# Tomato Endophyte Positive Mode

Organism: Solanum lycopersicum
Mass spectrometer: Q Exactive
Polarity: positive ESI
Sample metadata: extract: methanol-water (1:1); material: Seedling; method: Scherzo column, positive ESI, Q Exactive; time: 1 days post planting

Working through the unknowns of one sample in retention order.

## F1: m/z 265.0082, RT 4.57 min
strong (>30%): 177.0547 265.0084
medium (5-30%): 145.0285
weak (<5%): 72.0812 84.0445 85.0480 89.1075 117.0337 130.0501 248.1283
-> Ion formula C6H11NaO8P+; adduct and structure open. Another ion of the same compound would help confirm this.

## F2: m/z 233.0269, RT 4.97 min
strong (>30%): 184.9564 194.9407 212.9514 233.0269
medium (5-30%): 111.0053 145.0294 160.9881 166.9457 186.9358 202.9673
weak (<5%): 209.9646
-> Reads as inorganic or metal-containing ion. (p = 0.80)

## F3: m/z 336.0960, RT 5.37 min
strong (>30%): 75.0444 [C3H7O2+] 93.0548 [C3H9O3+] 191.0012 [C6H7O5S+]
medium (5-30%): 81.0337 [C5H5O+] 85.0286 [C4H5O2+] 97.0285 [C5H5O2+] 99.0442 [C5H7O2+] 109.0286 [C6H5O2+] 110.0364 [C6H6O2+•] 110.0813 124.0397 127.0392 [C6H7O3+] 209.0117 [C6H9O6S+] 265.0381 [C9H13O7S+ (loss of H9NO3)]
weak (<5%): 73.0288 [C3H5O2+]
-> Tentatively O=S(=O)(O)CC1OC(OCC(O)CO)C(O)C(O)C1O or a related isomer (C9H18O10S, [M+NH4]+). Likely class: Glycerolipids. (p = 0.68).
Structure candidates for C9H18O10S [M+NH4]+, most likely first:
O=S(=O)(O)CC1OC(OCC(O)CO)C(O)C(O)C1O 0.68
O=S(=O)(O)CC1OC(OC(CO)CO)C(O)C(O)C1O 0.09
none of these 0.23

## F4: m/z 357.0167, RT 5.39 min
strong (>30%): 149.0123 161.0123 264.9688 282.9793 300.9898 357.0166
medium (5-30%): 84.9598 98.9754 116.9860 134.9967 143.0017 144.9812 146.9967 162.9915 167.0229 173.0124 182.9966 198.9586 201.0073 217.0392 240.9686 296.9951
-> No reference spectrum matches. Formula: undetermined. Neutral losses: C2H4O2 to 296.9951.

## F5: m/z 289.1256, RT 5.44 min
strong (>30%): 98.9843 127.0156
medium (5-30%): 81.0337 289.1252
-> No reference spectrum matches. Candidate ion formulas, none certain: C11H22NaO7+ (100% of fragment height). Top candidate: [M+Na]+ of C11H22O7. Small ions: 81.0337 C5H5O+.

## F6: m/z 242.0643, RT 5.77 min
strong (>30%): 84.0446 [C4H6NO+] 130.0501 [C5H8NO3+] 150.0551 [C8H8NO2+ (loss of H5NaO4)] 156.0659 [C7H10NO3+ (loss of CH3NaO3)] 184.0608 [C8H10NO4+ (loss of H3NaO2)] 196.0606 242.0643 [C8H13NNaO6+ precursor]
medium (5-30%): 82.0655 [C5H8N+] 94.0652 [C6H8N+] 110.0603 [C6H8NO+] 122.0602 [C7H8NO+] 128.0708 [C6H10NO2+] 168.0653 [C8H10NO3+ (loss of H3NaO3)] 178.0503 192.0270 208.8832 212.0552 218.9855 224.0541 [C8H11NNaO5+ (loss of H2O)]
weak (<5%): 85.0286 [C4H5O2+] 140.0703 [C7H10NO2+] 201.9327
-> Tentative composition C8H13NNaO6+. A better scan would help confirm this. (p = 0.88)

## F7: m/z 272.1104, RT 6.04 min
strong (>30%): 272.1104 [C10H19NNaO6+ precursor]
medium (5-30%): 83.0105 [C2H4NaO2+] 95.0104 [C3H4NaO2+] 113.0211 [C3H6NaO3+] 185.0419 [C6H10NaO5+ (loss of C4H9NO)] 201.0371 [C6H10NaO6+ (loss of C4H9N)]
weak (<5%): 70.0655 [C4H8N+] 94.0624 [C4H9NNa+] 96.0188 97.0391 112.0133 141.0162 [C4H6NaO4+] 157.0472 [C5H10NaO4+] 167.0316 [C6H8NaO4+] 192.1256 244.9324
-> Likely formula C10H19NO6 ([M+Na]+, ion C10H19NNaO6+). (p = 0.71)

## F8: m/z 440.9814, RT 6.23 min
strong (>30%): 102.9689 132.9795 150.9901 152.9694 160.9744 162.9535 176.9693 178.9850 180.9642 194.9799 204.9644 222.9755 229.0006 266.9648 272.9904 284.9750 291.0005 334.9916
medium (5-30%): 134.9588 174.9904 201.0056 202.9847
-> Reads as inorganic or metal-containing ion. (p = 0.80)

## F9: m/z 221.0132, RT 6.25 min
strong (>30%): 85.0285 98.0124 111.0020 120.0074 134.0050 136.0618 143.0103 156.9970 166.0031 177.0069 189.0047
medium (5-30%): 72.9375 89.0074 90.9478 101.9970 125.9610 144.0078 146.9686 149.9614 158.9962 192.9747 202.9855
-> Probably not a sample metabolite as such: calcium adduct ion, CaC6H12NO3Cl+. (p = 0.60)

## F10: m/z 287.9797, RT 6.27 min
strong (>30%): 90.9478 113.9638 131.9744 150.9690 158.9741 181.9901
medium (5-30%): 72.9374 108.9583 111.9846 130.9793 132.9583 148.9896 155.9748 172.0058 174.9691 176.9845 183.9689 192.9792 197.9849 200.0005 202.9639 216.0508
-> Reads as inorganic or metal-containing ion. (p = 0.80)

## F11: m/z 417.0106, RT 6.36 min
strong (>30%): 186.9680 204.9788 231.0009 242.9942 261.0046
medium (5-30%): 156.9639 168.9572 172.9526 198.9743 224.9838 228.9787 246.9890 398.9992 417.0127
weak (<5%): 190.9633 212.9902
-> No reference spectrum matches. Candidate ion formulas, none certain: C15H9F3N2O7P+ (91% of fragment height); C16H9ClF3N2O6+ (91% of fragment height).

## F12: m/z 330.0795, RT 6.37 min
strong (>30%): 196.0582 [C7H11NNaO4+] 286.0894 [C10H17NNaO7+ (loss of CO2)] 330.0797 [C11H17NNaO9+ precursor]
medium (5-30%): 113.0209 [C3H6NaO3+] 125.0208 [C4H6NaO3+] 166.0477 [C6H9NNaO3+] 178.0475 [C7H9NNaO3+] 210.0376 [C7H9NNaO5+] 256.0800 [C9H15NNaO6+ (loss of C2H2O3)]
weak (<5%): 124.0371 [C4H7NNaO2+]
-> Likely formula C11H17NO9 ([M+Na]+, ion C11H17NNaO9+). Another ion of the same compound would help confirm this. (p = 0.70)

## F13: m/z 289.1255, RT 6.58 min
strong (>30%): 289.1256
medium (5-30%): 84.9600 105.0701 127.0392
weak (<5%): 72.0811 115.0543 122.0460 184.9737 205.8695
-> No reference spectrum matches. Formula: undetermined. Small ions: 115.0543 C9H7+, 105.0701 C8H9+, 72.0811 C4H10N+.

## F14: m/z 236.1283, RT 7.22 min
strong (>30%): 98.0965 [C6H12N+] 149.0599 [C9H9O2+ (loss of C4H9NO)] 236.1284 [C13H18NO3+ precursor]
medium (5-30%): 84.0809 [C5H10N+] 112.1122 [C7H14N+] 125.0964 [C8H13O+] 129.1386 131.0493 [C9H7O+] 176.0918 177.0548 [C10H9O3+ (loss of C3H9N)] 182.1542
weak (<5%): 70.0654 [C4H8N+] 72.0811 [C4H10N+] 81.0336 [C5H5O+] 85.0287 [C4H5O2+] 97.0284 [C5H5O2+] 103.0545 [C8H7+] 127.0389 [C6H7O3+] 147.1331 158.0813 [C7H12NO3+ (loss of C6H6)] 204.1233 212.9513
-> Tentative composition C13H18NO3+. (p = 0.81)

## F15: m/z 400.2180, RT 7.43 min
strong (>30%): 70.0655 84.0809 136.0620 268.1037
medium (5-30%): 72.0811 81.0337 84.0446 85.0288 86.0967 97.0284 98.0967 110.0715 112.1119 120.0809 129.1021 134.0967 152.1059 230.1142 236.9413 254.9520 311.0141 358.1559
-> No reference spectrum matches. Formula: undetermined. Small ions: 136.0620 C5H6N5+, 134.0967 C9H12N+, 120.0809 C8H10N+, 112.1119 C7H14N+, 110.0715 C5H8N3+, 98.0967 C6H12N+, 97.0284 C5H5O2+, 86.0967 C5H12N+, 85.0288 C4H5O2+, 84.0809 C5H10N+, 84.0446 C4H6NO+, 81.0337 C5H5O+, 72.0811 C4H10N+, 70.0655 C4H8N+. Possible markers: 136.0620 (protonated adenine), 120.0809 (phenylalanine immonium), 110.0715 (histidine immonium).
